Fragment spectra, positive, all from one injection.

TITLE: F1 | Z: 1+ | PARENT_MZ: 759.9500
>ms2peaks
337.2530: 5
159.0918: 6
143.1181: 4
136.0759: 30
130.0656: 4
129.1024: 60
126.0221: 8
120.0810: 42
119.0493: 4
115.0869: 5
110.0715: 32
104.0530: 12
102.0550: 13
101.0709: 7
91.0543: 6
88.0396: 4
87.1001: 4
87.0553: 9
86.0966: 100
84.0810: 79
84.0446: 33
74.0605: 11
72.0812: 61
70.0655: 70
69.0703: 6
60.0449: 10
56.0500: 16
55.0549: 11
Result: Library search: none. Formula: undetermined. Fragments with one fitting formula: 159.0918 C10H11N2+, 136.0759 C8H10NO+, 129.1024 C6H13N2O+, 120.0810 C8H10N+, 110.0715 C5H8N3+, 102.0550 C4H8NO2+, 101.0709 C4H9N2O+, 91.0543 C7H7+, 87.0553 C3H7N2O+, 86.0966 C5H12N+, 84.0810 C5H10N+, 84.0446 C4H6NO+, 74.0605 C3H8NO+, 72.0812 C4H10N+, 70.0655 C4H8N+, 69.0703 C5H9+, 60.0449 C2H6NO+, 56.0500 C3H6N+, 55.0549 C4H7+. Often a marker: 136.0759 (tyrosine immonium), 120.0810 (phenylalanine immonium), 110.0715 (histidine immonium); isomers are possible. tR 259 s.

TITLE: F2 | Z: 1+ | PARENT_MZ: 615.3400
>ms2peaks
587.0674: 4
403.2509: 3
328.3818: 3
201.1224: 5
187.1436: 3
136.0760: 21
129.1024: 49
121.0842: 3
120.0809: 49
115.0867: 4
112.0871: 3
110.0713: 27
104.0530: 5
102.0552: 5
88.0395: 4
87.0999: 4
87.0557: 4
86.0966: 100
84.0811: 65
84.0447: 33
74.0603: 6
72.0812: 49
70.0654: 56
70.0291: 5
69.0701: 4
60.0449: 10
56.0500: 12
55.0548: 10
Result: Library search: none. Formula: undetermined. Fragments with one fitting formula: 136.0760 C8H10NO+, 129.1024 C6H13N2O+, 120.0809 C8H10N+, 110.0713 C5H8N3+, 86.0966 C5H12N+, 84.0811 C5H10N+, 84.0447 C4H6NO+, 74.0603 C3H8NO+, 72.0812 C4H10N+, 70.0654 C4H8N+, 60.0449 C2H6NO+, 56.0500 C3H6N+, 55.0548 C4H7+. Often a marker: 136.0760 (tyrosine immonium), 120.0809 (phenylalanine immonium), 110.0713 (histidine immonium); isomers are possible. tR 255 s.

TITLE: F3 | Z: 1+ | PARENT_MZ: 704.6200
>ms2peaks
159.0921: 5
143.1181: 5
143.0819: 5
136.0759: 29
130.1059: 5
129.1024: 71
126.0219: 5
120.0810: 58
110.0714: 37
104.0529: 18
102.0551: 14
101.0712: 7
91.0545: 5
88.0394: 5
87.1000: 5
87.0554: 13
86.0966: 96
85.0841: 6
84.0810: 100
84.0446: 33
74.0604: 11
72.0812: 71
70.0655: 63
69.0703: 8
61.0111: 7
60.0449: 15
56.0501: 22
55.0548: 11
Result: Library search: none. Formula: undetermined. Fragments with one fitting formula: 159.0921 C10H11N2+, 143.1181 C7H15N2O+, 136.0759 C8H10NO+, 129.1024 C6H13N2O+, 120.0810 C8H10N+, 110.0714 C5H8N3+, 102.0551 C4H8NO2+, 101.0712 C4H9N2O+, 91.0545 C7H7+, 87.0554 C3H7N2O+, 86.0966 C5H12N+, 84.0810 C5H10N+, 84.0446 C4H6NO+, 74.0604 C3H8NO+, 72.0812 C4H10N+, 70.0655 C4H8N+, 69.0703 C5H9+, 60.0449 C2H6NO+, 56.0501 C3H6N+, 55.0548 C4H7+. Often a marker: 136.0759 (tyrosine immonium), 120.0810 (phenylalanine immonium), 110.0714 (histidine immonium); isomers are possible. tR 258 s.

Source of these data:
Sample origin: Mus musculus
MS platform: Q Exactive
Study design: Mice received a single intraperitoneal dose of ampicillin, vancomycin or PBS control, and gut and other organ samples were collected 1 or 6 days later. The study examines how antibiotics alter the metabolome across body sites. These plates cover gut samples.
Extract: methanol-water (1:1)
Method: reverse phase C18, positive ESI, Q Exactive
Dataset: ABX 3D Mouse Plates 1-16
